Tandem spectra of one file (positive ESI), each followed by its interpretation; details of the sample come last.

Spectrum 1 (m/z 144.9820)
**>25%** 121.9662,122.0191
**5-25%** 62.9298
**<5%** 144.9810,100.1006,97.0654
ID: Reads as inorganic or metal-containing ion. This scan alone may not settle the call. RT 15.9 min.

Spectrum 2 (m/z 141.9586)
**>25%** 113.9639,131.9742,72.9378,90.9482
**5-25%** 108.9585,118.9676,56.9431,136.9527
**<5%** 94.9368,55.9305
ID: Reads as inorganic or metal-containing ion. RT 15.5 min.

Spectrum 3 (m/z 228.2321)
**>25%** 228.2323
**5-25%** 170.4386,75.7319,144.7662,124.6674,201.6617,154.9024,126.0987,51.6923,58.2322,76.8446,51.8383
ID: The ion is C14H30NO+. This scan alone may not settle the call. RT 15.7 min.

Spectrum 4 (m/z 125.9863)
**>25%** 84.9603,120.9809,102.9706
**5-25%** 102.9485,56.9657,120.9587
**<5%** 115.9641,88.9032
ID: Reads as inorganic or metal-containing ion. RT 15.7 min.

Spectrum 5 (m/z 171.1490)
**>25%** 171.1491 [C9H19N2O+ precursor],89.0717 [C3H9N2O+ loss of C6H10],72.0451 [C3H6NO+ loss of C6H13N]
**5-25%** 83.0862 [C6H11+ loss of C3H8N2O],69.0708 [C5H9+],55.0553 [C4H7+],97.0655 [C6H9O+ loss of C3H10N2]
**<5%** 110.8651
ID: C9H19N2O+; most likely C9H18N2O as [M+H]+. No structure assigned. RT 15.5 min.
Structure candidates for C9H18N2O [M+H]+, most likely first: 0.28 3-Cyclohexyl-1,1-dimethylurea, CN(C)C(=O)NC1CCCCC1; 0.72 other

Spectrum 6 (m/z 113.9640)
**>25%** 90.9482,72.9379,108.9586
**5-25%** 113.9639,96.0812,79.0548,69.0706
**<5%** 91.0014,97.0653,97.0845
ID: Likely iron adduct ion: FeC2H4NO+. RT 16.0 min.

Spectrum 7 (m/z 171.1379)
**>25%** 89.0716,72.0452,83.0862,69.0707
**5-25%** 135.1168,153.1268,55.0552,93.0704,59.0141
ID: C10H19O2+; most likely C10H18O2 as [M+H]+. No structure assigned. RT 15.9 min.

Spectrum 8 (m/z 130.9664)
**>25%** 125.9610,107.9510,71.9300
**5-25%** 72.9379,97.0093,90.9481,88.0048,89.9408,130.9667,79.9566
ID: Reads as inorganic or metal-containing ion. RT 15.8 min.

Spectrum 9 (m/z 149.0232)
**>25%** 149.0233 [C8H5O3+ precursor]
**5-25%** 121.0285 [C7H5O2+ loss of CO],105.0338 [C7H5O+ loss of CO2]
**<5%** 92.0098,93.0336 [C6H5O+ loss of C2O2],121.9669,121.0405,54.9440,65.0396 [C5H5+ loss of C3O3]
ID: The ion is C8H5O3+. This scan alone may not settle the call. RT 15.4 min.

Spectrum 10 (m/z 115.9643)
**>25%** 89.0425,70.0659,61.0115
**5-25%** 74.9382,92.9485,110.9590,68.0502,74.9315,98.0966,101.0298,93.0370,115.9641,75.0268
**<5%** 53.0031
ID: Reads as inorganic or metal-containing ion. This scan alone may not settle the call. RT 15.7 min.

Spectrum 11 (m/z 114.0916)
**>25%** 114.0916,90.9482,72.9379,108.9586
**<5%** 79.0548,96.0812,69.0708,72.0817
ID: Tentative composition C6H12NO+. Some main peaks are unassigned, so the spectrum may be mixed. RT 15.7 min.

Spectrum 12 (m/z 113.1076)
**>25%** 96.0812 [C6H10N+ loss of NH3],71.9301,113.1076 [C6H13N2+ precursor]
**5-25%** 70.0659 [C4H8N+ loss of C2H5N],71.9409,72.9378,71.0499,67.0550 [C5H7+ loss of CH6N2],90.9481,108.9583,107.9513,89.9513,85.0656
**<5%** 70.0294,86.9202,63.8851,57.0706
ID: C6H13N2+; most likely C6H12N2 as [M+H]+. No structure assigned. RT 16.0 min.

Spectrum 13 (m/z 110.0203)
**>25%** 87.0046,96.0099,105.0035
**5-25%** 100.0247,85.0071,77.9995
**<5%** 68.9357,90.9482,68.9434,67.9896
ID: Likely magnesium adduct ion: MgC2H4N3O+. RT 15.8 min.

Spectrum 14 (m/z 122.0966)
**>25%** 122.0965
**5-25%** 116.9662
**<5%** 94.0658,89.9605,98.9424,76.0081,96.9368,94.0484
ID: Tentative composition C8H12N+. This scan alone may not settle the call. RT 16.1 min.

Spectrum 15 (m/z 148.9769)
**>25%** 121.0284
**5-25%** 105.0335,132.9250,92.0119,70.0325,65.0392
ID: Unassigned. RT 15.6 min.

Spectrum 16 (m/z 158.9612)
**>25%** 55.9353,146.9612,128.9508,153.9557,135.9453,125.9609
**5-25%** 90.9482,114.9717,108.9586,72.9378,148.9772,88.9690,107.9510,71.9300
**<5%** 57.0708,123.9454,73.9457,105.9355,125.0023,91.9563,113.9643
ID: Reads as inorganic or metal-containing ion. RT 15.8 min.

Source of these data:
Instrument: Q Exactive
Method: iterative inclusion list acquisition
Run type: pooled QC
Title: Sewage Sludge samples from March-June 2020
